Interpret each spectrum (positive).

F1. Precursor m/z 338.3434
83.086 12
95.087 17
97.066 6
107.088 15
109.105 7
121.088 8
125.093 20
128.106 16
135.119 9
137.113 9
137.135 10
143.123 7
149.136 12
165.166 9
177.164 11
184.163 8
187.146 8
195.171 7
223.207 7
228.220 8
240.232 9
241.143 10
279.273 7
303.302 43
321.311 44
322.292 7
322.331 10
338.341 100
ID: Ion formula probably C22H44NO+. It comes off at 7.1 min.

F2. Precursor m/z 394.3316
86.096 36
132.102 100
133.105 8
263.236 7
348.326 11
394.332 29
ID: Tentatively the lipid FA 18:2 amide of leucine (C24H43NO3, [M+H]+). Estimated probability 0.65. It comes off at 7.3 min.
Peak formulas, by exact mass: 394.332 C24H44NO3+ (precursor) | 348.326 C23H42NO+ loss of CH2O2 | 263.236 C18H31O+ loss of C6H13NO2 | 132.102 C6H14NO2+ | 86.096 C5H12N+

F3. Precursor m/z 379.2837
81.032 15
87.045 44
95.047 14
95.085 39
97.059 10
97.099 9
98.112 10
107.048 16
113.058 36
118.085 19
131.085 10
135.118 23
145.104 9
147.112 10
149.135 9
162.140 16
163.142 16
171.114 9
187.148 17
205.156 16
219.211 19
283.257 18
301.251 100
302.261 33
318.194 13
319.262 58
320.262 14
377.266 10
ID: Ion formula probably C23H39O4+. Estimated probability 0.83. It comes off at 7.1 min.
Peak formulas, by exact mass: 319.262 C21H35O2+ loss of C2H4O2 | 302.261 C21H34O+• | 301.251 C21H33O+ loss of C2H6O3 | 219.211 C16H27+ loss of C7H12O4 | 187.148 C14H19+ loss of C9H20O4 | 162.140 C12H18+• | 131.085 C10H11+ | 113.058 C6H9O2+ | 95.085 C7H11+ | 87.045 C4H7O2+ | 81.032 C5H5O+

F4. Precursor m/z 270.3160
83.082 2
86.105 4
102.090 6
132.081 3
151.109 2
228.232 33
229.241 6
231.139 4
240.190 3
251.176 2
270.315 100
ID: Ion formula probably C18H40N+. This scan alone may not settle the call. It comes off at 7.3 min.

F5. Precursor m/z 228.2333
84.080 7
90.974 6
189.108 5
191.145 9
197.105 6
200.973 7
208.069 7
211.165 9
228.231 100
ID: Ion formula probably C14H30NO+. This scan alone may not settle the call. It comes off at 7.2 min.

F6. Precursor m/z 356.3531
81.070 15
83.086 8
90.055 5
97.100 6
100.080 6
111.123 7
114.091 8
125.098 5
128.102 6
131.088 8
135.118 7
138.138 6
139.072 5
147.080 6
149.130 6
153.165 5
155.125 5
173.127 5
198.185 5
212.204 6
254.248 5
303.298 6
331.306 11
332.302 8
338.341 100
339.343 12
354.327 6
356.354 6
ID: Ion C22H46NO2+, likely [M+H]+ of C22H45NO2; structure open. Estimated probability 0.78. It comes off at 7.1 min.
Peak formulas, by exact mass: 356.354 C22H46NO2+ (precursor) | 338.341 C22H44NO+ loss of H2O | 254.248 C16H32NO+ loss of C6H14O | 198.185 C12H24NO+ loss of C10H22O | 114.091 C6H12NO+ | 90.055 C3H8NO2+ | 83.086 C6H11+ | 81.070 C6H9+

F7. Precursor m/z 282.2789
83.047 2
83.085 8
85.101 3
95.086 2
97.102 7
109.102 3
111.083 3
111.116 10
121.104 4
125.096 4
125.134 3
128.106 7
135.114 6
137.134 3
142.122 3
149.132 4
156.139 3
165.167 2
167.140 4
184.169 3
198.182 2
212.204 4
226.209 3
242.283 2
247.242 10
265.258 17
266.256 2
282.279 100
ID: Ion formula C18H36NO+; adduct and structure open. It comes off at 7.2 min.

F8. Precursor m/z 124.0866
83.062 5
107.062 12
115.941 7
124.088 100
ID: Ion formula C6H10N3+; adduct and structure open. This scan alone may not settle the call. It comes off at 7.2 min.

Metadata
Sample origin: Homo sapiens
Instrument: maXis
Study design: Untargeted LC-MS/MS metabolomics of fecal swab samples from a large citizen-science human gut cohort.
Run details: clinical group: unhealthy (not otherwise specified); extract: 90% ethanol, resuspended in 50% methanol; material: feces
Study: AmericanGut3K dataset
Tags: Fecal
